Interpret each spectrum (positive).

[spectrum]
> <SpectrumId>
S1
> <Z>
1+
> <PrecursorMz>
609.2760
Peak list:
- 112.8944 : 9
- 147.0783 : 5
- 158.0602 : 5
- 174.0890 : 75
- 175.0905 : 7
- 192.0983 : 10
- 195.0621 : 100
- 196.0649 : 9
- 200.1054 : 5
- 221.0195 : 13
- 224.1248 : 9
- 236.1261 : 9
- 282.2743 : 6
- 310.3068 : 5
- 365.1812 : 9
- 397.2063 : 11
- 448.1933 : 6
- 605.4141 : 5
Ion formula C33H41N2O9+; adduct and structure open. RT 123 s. Collision energy 46.

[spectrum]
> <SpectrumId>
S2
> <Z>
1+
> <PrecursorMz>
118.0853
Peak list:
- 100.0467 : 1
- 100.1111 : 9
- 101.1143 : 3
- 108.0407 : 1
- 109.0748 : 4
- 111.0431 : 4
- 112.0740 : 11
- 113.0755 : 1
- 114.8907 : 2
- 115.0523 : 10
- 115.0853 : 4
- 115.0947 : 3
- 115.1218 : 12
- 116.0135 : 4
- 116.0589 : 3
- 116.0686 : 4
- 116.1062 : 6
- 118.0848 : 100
Tentative composition C5H12NO2+. RT 116 s. Collision energy 7.

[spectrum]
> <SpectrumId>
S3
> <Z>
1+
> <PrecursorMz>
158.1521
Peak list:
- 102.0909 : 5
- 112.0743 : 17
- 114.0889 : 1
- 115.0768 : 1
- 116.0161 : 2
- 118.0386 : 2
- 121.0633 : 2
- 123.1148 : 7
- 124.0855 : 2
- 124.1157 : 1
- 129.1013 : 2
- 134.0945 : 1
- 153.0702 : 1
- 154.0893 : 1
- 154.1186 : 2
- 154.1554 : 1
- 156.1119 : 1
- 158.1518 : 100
Tentative composition C9H20NO+. A better scan would help confirm this. The spectrum may be mixed. RT 123 s. Collision energy 10.

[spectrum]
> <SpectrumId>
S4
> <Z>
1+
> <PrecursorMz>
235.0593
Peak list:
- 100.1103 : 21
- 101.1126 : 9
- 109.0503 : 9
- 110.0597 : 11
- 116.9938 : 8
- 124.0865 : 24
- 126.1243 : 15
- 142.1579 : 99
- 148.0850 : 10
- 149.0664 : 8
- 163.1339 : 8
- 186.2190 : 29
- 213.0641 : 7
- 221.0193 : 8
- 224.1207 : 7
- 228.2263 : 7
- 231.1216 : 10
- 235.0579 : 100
No confident match or formula. RT 155 s. Collision energy 16.

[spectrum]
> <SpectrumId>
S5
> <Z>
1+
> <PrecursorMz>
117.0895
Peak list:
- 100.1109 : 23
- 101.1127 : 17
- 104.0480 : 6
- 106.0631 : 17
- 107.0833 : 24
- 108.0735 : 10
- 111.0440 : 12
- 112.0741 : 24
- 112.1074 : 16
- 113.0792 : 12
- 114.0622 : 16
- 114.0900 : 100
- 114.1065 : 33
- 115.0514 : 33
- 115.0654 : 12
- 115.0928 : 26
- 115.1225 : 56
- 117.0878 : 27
Not annotated. RT 128 s. Collision energy 6.9.

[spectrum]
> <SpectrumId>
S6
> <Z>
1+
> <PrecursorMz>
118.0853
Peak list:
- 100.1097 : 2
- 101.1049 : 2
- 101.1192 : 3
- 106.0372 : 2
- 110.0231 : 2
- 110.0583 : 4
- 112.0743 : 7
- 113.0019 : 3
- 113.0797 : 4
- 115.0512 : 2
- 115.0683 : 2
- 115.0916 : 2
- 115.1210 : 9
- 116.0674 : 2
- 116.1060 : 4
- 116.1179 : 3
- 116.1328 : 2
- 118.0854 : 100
Tentative composition C5H12NO2+. RT 161 s. Collision energy 7.

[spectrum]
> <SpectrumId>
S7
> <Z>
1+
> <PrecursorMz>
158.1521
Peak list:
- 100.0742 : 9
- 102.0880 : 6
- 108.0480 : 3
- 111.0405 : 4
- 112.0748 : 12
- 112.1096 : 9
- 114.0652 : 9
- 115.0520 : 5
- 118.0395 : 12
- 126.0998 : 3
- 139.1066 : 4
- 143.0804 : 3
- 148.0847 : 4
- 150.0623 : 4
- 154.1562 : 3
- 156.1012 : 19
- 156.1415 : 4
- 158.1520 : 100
Neutral losses: C2H6O to 112.1096. RT 168 s. Collision energy 10.

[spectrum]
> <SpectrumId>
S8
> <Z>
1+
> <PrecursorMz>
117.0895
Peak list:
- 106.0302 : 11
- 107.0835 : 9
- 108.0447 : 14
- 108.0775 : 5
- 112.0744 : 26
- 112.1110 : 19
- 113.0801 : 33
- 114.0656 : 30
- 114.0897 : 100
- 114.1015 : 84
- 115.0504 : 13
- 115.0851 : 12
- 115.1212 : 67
Tentative composition C6H13O2+. May be an in-source fragment. Much of the strong signal is not assigned to this ion. RT 152 s. Collision energy 6.9.

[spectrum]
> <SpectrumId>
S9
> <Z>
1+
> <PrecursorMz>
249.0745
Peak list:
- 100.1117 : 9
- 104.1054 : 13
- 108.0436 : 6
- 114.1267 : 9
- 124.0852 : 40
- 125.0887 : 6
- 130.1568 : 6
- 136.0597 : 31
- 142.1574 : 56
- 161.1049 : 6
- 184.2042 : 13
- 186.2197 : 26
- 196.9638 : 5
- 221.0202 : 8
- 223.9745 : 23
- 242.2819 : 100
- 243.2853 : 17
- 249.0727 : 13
Small ions: 124.0852 C6H10N3+, 104.1054 C5H14NO+, 100.1117 C6H14N+. RT 129 s. Collision energy 17.

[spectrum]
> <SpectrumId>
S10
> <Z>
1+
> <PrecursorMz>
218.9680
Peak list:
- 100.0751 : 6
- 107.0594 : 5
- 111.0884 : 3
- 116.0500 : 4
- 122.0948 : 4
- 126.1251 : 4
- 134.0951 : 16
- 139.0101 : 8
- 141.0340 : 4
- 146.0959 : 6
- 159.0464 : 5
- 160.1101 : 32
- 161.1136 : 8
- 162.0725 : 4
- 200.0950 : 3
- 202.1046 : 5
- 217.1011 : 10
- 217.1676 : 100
No confident match or formula. RT 146 s. Collision energy 15.

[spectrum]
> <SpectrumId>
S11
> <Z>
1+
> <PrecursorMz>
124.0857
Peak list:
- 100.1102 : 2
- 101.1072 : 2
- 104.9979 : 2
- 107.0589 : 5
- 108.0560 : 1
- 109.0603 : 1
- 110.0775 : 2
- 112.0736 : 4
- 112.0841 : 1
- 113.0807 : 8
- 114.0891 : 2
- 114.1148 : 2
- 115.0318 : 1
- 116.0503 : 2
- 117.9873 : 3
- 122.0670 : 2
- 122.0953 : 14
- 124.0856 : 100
Tentative composition C6H10N3+. RT 156 s. Collision energy 7.

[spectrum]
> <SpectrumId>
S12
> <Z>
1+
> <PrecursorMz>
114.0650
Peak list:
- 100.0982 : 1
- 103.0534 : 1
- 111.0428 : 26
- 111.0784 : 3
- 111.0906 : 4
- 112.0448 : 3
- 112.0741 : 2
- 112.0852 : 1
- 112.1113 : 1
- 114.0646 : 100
Unassigned. RT 164 s. Collision energy 7.

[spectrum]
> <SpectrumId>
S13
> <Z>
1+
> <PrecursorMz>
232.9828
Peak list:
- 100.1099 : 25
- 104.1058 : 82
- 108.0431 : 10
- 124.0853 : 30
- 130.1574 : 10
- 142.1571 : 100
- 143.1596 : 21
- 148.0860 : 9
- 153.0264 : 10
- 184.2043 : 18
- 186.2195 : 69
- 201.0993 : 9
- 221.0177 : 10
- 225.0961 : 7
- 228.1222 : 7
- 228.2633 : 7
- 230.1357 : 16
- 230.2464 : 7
Neutral losses: SO3 to 153.0264. RT 145 s. Collision energy 16.

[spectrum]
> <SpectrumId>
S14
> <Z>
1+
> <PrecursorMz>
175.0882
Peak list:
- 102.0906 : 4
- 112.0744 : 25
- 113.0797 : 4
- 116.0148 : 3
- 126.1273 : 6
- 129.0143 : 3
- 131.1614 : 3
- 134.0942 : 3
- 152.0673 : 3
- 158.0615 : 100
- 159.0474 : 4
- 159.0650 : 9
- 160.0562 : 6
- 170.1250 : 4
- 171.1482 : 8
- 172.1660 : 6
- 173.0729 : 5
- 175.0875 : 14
Ranked ion formulas (unconfirmed): C7H15N2OS+ (41% of fragment height). Neutral losses: NH3 to 158.0615. RT 132 s. Collision energy 12.

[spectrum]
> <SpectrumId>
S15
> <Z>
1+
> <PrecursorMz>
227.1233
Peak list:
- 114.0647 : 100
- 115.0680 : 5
Tentative composition C8H15N6O2+. RT 175 s. Collision energy 16.
Peaks: 114.0647 C4H8N3O+ (C4H7N3O lost)

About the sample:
Species: Homo sapiens
Mass spectrometer: Agilent 6550 QTOF
Method: HILIC positive mode
Clinical group: unexplained infertility
Material: follicular fluid
This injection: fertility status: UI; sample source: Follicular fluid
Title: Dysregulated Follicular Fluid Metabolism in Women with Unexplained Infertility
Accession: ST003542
